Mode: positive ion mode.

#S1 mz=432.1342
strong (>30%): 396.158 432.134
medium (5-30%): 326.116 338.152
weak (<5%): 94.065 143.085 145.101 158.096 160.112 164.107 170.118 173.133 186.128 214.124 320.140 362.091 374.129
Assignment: Ranked ion formulas (unconfirmed): C24H24ClNNaO3+ (92% of fragment height). Losses from the precursor: HCl to 396.158. Low-mass fragments fit 173.133 C13H17+, 160.112 C11H14N+, 158.096 C11H12N+, 94.065 C6H8N+. It comes off at 6.1 min.

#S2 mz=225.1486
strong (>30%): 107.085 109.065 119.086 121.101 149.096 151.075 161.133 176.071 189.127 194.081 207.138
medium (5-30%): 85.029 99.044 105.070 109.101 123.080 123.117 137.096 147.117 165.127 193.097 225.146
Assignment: Likely formula C13H20O3 ([M+H]+, ion C13H21O3+). (p = 0.86). It comes off at 5.3 min.
Peak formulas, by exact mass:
- 85.029 = C4H5O2+
- 99.044 = C5H7O2+
- 105.070 = C8H9+
- 107.085 = C8H11+
- 109.065 = C7H9O+
- 109.101 = C8H13+
- 119.086 = C9H11+
- 121.101 = C9H13+
- 123.080 = C8H11O+
- 123.117 = C9H15+
- 137.096 = C9H13O+ (loss of C4H8O2)
- 147.117 = C11H15+ (loss of C2H6O3)
- 149.096 = C10H13O+ (loss of C3H8O2)
- 151.075 = C9H11O2+ (loss of C4H10O)
- 161.133 = C12H17+ (loss of CH2O2 + H2O)
- 165.127 = C11H17O+ (loss of C2H4O2)
- 189.127 = C13H17O+ (loss of 2 H2O)
- 207.138 = C13H19O2+ (loss of H2O)

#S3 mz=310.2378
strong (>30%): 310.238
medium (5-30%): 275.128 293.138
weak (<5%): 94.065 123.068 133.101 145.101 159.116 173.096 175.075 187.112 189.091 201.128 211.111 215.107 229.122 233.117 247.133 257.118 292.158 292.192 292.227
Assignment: Best ion formula, uncertain: C18H32NO3+. It comes off at 5.4 min.

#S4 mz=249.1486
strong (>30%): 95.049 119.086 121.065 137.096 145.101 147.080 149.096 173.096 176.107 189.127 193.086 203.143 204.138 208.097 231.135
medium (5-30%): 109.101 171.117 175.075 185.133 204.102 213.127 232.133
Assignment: Losses from the precursor: CH2O2 to 203.143, C4H8 to 193.086, C2H4O2 to 189.127, CH2O2 + H2O to 185.133. Low-mass fragments fit 171.117 C13H15+, 145.101 C11H13+, 137.096 C9H13O+, 121.065 C8H9O+, 119.086 C9H11+, 109.101 C8H13+, 95.049 C6H7O+. It comes off at 5.3 min.

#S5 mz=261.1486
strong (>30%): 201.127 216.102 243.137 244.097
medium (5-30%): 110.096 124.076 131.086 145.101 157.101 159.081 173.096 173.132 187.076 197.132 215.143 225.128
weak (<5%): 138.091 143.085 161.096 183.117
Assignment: Ion formula C16H21O3+; adduct and structure open. It comes off at 5.4 min.

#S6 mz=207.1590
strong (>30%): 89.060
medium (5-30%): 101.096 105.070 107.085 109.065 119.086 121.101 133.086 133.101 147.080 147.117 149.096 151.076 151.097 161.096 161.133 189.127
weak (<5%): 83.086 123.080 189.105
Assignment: Tentatively Triethylene glycol monobutyl ether, CCCCOCCOCCOCCO or a related isomer (C10H22O4, [M+H]+). Likely class: Organooxygen compounds. (p = 0.62). It comes off at 5.3 min.
Peak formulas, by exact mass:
- 83.086 = C6H11+
- 89.060 = C4H9O2+
- 101.096 = C6H13O+
- 105.070 = C8H9+
- 107.085 = C8H11+
- 109.065 = C7H9O+ (loss of C3H14O3)
- 119.086 = C9H11+ (loss of CH12O4)
- 121.101 = C9H13+ (loss of CH10O4)
- 123.080 = C8H11O+ (loss of C2H12O3)
- 133.086 = C6H13O3+ (loss of C4H10O)
- 151.097 = C6H15O4+ (loss of C4H8)

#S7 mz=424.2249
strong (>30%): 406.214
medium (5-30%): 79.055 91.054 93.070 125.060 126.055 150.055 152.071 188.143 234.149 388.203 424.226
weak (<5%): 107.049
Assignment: Likely formula C23H34ClNO4 ([M+H]+, ion C23H35ClNO4+). (p = 0.88). It comes off at 5.8 min.
Peak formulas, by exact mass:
- 79.055 = C6H7+
- 91.054 = C7H7+
- 93.070 = C7H9+
- 107.049 = C7H7O+
- 125.060 = C7H9O2+
- 126.055 = C6H8NO2+
- 150.055 = C8H8NO2+
- 152.071 = C8H10NO2+
- 188.143 = C13H18N+
- 234.149 = C14H20NO2+
- 388.203 = C23H31ClNO2+ (loss of 2 H2O)
- 406.214 = C23H33ClNO3+ (loss of H2O)
- 424.226 = C23H35ClNO4+ precursor

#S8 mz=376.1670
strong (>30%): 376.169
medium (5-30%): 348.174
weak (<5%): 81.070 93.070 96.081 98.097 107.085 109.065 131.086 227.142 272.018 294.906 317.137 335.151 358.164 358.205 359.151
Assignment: Low-mass fragments fit 131.086 C10H11+, 109.065 C7H9O+, 107.085 C8H11+, 98.097 C6H12N+, 96.081 C6H10N+, 93.070 C7H9+, 81.070 C6H9+. It comes off at 5.4 min.

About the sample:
Source given for the study: environmental samples
Acquired on: Q Exactive
Setting: oxycline
Method: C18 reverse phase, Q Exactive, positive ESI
Extract: solid phase extraction (PPL), methanol
Material: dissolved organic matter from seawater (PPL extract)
Study: Lab ETNP 2017 and 2018
